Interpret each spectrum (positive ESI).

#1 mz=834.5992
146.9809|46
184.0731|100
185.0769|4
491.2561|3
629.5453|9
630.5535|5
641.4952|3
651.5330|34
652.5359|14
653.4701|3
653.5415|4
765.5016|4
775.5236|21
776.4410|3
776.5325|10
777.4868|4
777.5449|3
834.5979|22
Probably PC 40:6, C48H84NO8P, as [M+H]+. A better scan would help confirm this. Observed at 519 s.
Peaks: 834.5979: C48H85NO8P+ precursor; 775.5236: C45H76O8P+ loss of C3H9N

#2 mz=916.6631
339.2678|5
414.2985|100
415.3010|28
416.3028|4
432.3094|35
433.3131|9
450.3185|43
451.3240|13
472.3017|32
Ion formula probably C52H90N3O10+. Another ion of the same compound would help confirm this. Observed at 310 s.
Peaks: 339.2678: C24H35O+

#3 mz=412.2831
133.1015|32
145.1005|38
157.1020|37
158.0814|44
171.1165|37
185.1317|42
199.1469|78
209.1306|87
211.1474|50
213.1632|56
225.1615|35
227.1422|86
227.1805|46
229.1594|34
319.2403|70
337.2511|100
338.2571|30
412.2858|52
Ion C26H38NO3+, likely [M+H-2H2O]+ of C26H41NO5; structure open. Observed at 276 s.
Peaks: 412.2858: C26H38NO3+ precursor; 337.2511: C24H33O+ loss of C2H5NO2; 319.2403: C24H31+ loss of C2H7NO3; 229.1594: C16H21O+; 227.1805: C17H23+; 227.1422: C16H19O+; 225.1615: C17H21+; 213.1632: C16H21+; 211.1474: C16H19+; 209.1306: C16H17+; 199.1469: C15H19+; 185.1317: C14H17+; 171.1165: C13H15+; 158.0814: C7H12NO3+; 157.1020: C12H13+; 145.1005: C11H13+; 133.1015: C10H13+

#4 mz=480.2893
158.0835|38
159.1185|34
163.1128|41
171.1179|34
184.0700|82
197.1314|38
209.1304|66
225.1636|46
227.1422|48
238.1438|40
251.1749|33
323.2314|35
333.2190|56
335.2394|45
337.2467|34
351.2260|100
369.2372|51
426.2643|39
Candidate ion formulas, none certain: C25H42N3O4S+ (score 0.11, explains 100%). Observed at 233 s.

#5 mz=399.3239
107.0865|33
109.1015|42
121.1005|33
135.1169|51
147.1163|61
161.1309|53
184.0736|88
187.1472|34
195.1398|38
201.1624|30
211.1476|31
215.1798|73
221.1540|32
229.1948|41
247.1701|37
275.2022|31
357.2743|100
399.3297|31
Fragments with one fitting formula: 135.1169 C10H15+, 109.1015 C8H13+, 107.0865 C8H11+. Observed at 424 s.

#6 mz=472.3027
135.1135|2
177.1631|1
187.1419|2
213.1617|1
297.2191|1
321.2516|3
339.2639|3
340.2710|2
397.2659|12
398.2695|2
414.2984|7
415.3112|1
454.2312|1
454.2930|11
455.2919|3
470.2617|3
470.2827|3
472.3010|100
Ion formula C26H43NNaO5+; adduct and structure open. Likely class: Steroids and steroid derivatives. Observed at 312 s.
Peaks: 472.3010: C26H43NNaO5+ precursor; 454.2930: C26H41NNaO4+ loss of H2O; 177.1631: C13H21+

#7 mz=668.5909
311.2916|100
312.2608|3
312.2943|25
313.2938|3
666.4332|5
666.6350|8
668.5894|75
Ion formula probably C44H78NO3+. A better scan would help confirm this. Observed at 640 s.
Peaks: 668.5894: C44H78NO3+ precursor; 311.2916: C20H39O2+

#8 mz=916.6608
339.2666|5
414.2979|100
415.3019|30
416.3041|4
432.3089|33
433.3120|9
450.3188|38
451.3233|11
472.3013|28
Ion formula probably C52H90N3O10+. Another ion of the same compound would help confirm this. Observed at 311 s.

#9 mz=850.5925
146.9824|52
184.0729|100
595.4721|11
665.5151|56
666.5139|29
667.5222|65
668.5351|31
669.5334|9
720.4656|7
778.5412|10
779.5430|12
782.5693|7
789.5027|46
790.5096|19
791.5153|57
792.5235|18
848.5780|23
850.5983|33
Ion C48H85NO9P+, likely [M+H]+ of C48H84NO9P; structure open. Observed at 544 s.
Peaks: 850.5983: C48H85NO9P+ precursor; 792.5235: C44H75NO9P+ loss of C4H10; 791.5153: C45H76O9P+ loss of C3H9N; 782.5693: C44H81NO8P+ loss of C4H4O; 778.5412: C44H77NO8P+ loss of C4H8O; 720.4656: C40H67NO8P+; 146.9824: C4H4O4P+

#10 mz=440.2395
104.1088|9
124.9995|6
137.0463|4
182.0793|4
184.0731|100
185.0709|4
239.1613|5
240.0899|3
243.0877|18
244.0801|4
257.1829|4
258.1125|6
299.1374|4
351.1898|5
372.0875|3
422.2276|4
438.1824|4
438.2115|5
Not annotated. Observed at 204 s.

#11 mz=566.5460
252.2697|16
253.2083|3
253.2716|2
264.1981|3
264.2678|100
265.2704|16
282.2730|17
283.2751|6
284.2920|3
Tentatively the lipid Cer 36:1;O2 (C36H71NO3, [M+H]+). Observed at 598 s.
Peaks: 264.2678: C18H34N+; 252.2697: C17H34N+

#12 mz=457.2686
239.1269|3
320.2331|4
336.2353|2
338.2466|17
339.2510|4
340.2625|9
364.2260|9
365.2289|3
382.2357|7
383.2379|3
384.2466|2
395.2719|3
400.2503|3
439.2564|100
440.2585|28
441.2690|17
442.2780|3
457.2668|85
Ion formula probably C26H37N2O5+. Observed at 217 s.
Peaks: 457.2668: C26H37N2O5+ precursor; 439.2564: C26H35N2O4+ loss of H2O; 382.2357: C24H32NO3+ loss of C2H5NO2; 364.2260: C24H30NO2+ loss of C2H7NO3; 340.2625: C23H34NO+; 338.2466: C23H32NO+

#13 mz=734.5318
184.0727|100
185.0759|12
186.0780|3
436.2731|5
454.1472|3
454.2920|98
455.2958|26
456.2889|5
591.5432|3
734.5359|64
Ion formula probably C39H77NO9P+. A better scan would help confirm this. Observed at 528 s.
Ranked candidates for C39H77NO9P [M]+: C=COCCCCCCCCCCCCC(=O)OC(COC(=O)CCCCCCCCCCCCCCC)COP(=O)(O)OCC[N+](C)(C)C (10%); not listed (90%)
Peaks: 734.5359: C39H77NO9P+ precursor; 454.2920: C21H45NO7P+

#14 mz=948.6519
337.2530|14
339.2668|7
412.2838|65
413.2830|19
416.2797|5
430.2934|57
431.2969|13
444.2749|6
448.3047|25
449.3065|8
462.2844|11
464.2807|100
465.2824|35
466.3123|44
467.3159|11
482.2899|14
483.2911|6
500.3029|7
Ion formula probably C52H90N3O12+. Another ion of the same compound would help confirm this. Observed at 277 s.
Peaks: 416.2797: C25H38NO4+; 337.2530: C24H33O+

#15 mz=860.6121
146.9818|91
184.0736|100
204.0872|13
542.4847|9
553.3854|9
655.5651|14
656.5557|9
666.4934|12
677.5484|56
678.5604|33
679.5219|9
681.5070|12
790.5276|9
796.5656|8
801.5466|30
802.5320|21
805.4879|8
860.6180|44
Probably PC 42:7, C50H86NO8P, as [M+H]+. Observed at 523 s.
Peaks: 860.6180: C50H87NO8P+ precursor; 802.5320: C46H77NO8P+ loss of C4H10; 801.5466: C47H78O8P+ loss of C3H9N; 655.5651: C43H75O4+; 204.0872: C8H14NO5+

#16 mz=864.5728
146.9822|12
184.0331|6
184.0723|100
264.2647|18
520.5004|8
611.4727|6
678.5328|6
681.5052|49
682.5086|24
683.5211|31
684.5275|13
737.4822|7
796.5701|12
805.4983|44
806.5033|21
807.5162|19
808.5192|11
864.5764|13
Ion formula probably C46H84NNaO10P+. Likely class: Glycerophospholipids. Observed at 504 s.
Peaks: 864.5764: C46H84NNaO10P+ precursor; 807.5162: C43H77NaO10P+ loss of C3H7N; 805.4983: C43H75NaO10P+ loss of C3H9N; 264.2647: C16H35NNa+

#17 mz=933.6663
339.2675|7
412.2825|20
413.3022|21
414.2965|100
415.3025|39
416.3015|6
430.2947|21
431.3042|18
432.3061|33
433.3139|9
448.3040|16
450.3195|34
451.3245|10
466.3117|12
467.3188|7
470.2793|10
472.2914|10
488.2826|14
Ion C54H93O12+, likely [2M+H]+ of C27H46O6; structure open. Another ion of the same compound would help confirm this. Observed at 306 s.
Peaks: 433.3139: C23H45O7+; 413.3022: C27H41O3+; 339.2675: C24H35O+

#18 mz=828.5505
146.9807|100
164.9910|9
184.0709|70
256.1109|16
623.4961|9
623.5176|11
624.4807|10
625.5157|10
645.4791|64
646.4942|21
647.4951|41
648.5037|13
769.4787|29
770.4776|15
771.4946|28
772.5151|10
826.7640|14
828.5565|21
Ion formula C46H80NNaO8P+; adduct and structure open. Likely class: Glycerophospholipids. A better scan would help confirm this. Observed at 624 s.
Peaks: 828.5565: C46H80NNaO8P+ precursor; 772.5151: C43H76NNaO7P+ loss of C3H4O; 771.4946: C43H73NaO8P+ loss of C3H7N; 770.4776: C42H70NNaO8P+ loss of C4H10; 769.4787: C43H71NaO8P+ loss of C3H9N; 164.9910: C2H7NaO5P+; 146.9807: C2H5NaO4P+

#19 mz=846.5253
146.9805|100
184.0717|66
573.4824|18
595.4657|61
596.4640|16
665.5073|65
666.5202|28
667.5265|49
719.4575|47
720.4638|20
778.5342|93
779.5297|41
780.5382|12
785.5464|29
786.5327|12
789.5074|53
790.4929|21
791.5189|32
Tentatively the lipid PS 39:5 (C45H78NO10P, [M+Na]+). Another ion of the same compound would help confirm this. Observed at 550 s.
Peaks: 146.9805: C2H5NaO4P+

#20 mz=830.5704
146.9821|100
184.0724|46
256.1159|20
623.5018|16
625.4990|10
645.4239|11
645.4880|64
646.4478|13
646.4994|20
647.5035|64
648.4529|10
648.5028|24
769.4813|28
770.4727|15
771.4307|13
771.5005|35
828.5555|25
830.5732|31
Probably PC 38:5, C46H82NO8P, as [M+Na]+. A better scan would help confirm this. Observed at 629 s.
Peaks: 830.5732: C46H82NNaO8P+ precursor; 648.5028: C37H72NNaO4P+; 646.4478: C34H65NO8P+

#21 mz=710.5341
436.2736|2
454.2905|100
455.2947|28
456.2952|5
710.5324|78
Ion C42H73NNaO6+, likely [M+Na]+ of C42H73NO6; structure open. A better scan would help confirm this. Observed at 541 s.
Ranked candidates for C42H73NO6 [M+Na]+: CCCCCCCCCCCCCCCC(=O)OC1CCC2(C)C(CCC3C2CC(O)C2(C)C(C(C)CCC(=O)NCC(=O)O)CCC32)C1 (26%); CCCCCCCCCCCCCCCC(=O)OC1CCC2(C)C(C1)CC(O)C1C2CCC2(C)C(C(C)CCC(=O)NCC(=O)O)CCC12 (in silico) (7%); not listed (67%)
Peaks: 710.5324: C42H73NNaO6+ precursor; 454.2905: C26H41NNaO4+

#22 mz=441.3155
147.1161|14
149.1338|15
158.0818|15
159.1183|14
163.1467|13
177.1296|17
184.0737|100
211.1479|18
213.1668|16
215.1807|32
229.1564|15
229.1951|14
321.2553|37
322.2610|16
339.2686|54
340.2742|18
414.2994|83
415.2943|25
Fragments with one fitting formula: 149.1338 C11H17+. Observed at 420 s.

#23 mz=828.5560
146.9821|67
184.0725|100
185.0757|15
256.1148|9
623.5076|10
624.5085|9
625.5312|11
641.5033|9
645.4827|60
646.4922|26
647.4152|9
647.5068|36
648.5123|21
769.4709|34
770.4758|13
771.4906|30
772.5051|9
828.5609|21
Ion formula probably C46H80NNaO8P+. A better scan would help confirm this. Observed at 593 s.
Peaks: 771.4906: C43H73NaO8P+ loss of C3H7N; 769.4709: C43H71NaO8P+ loss of C3H9N; 146.9821: C2H5NaO4P+

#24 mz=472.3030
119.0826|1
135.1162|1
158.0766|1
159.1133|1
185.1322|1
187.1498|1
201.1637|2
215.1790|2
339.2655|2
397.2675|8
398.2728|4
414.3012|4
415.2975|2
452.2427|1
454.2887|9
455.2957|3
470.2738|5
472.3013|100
Tentatively glycodeoxycholic acid, CC(CCC(=O)NCC(=O)O)C1CCC2C3CCC4CC(O)CCC4(C)C3CC(O)C12C (C26H43NO5, [M+Na]+). Likely class: Steroids and steroid derivatives. Observed at 317 s.
Ranked candidates for C26H43NO5 [M+Na]+: glycodeoxycholic acid, CC(CCC(=O)NCC(=O)O)C1CCC2C3CCC4CC(O)CCC4(C)C3CC(O)C12C (58%); Glycohyodeoxycholic acid, CC(CCC(=O)NCC(=O)O)C1CCC2C3CC(O)C4CC(O)CCC4(C)C3CCC12C (4%); not listed (38%)
Peaks: 472.3013: C26H43NNaO5+ precursor; 454.2887: C26H41NNaO4+ loss of H2O; 397.2675: C24H38NaO3+ loss of C2H5NO2; 215.1790: C16H23+; 201.1637: C15H21+; 185.1322: C14H17+; 135.1162: C10H15+

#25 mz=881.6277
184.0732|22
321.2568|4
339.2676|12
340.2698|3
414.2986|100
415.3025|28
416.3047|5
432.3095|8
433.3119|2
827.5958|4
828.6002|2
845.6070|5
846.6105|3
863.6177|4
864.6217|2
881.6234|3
Ion C52H85N2O9+, likely [M+H]+ of C52H84N2O9; structure open. Observed at 420 s.
Ranked candidates for C52H84N2O9 [M+H]+: CC(CCC(=O)NCC(=O)OC1CCC2(C)C(C1)CC(O)C1C2CCC2(C)C(C(C)CCC(=O)NCC(=O)O)CCC12)C1CCC2C3C(O)CC4CC(O)CCC4(C)C3CCC12C (60%); CC(CCC(=O)NCC(=O)O)C1CCC2C3C(O)CC4CC(OC(=O)CNC(=O)CCC(C)C5CCC6C7CCC8CC(O)CCC8(C)C7CC(O)C56C)CCC4(C)C3CCC12C (10%); CC(CCC(=O)NCC(=O)OC1CCC2(C)C(CCC3C2CC(O)C2(C)C(C(C)CCC(=O)NCC(=O)O)CCC32)C1)C1CCC2C3CCC4CC(O)CCC4(C)C3CC(O)C12C (3%); not listed (27%)
Peaks: 881.6234: C52H85N2O9+ precursor; 863.6177: C52H83N2O8+ loss of H2O; 845.6070: C52H81N2O7+ loss of 2 H2O; 432.3095: C26H42NO4+; 414.2986: C26H40NO3+; 339.2676: C24H35O+

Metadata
Source given for the study: animalia
MS platform: maXis
Preparation in this study: Bile extracts, positive mode LC-MS/MS on a Bruker maXis instrument.
Material: bile
Method: positive mode LC-MS/MS, maXis
Study: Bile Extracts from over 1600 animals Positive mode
Keywords: Bile Acids, Animals, Bile Salts
MassIVE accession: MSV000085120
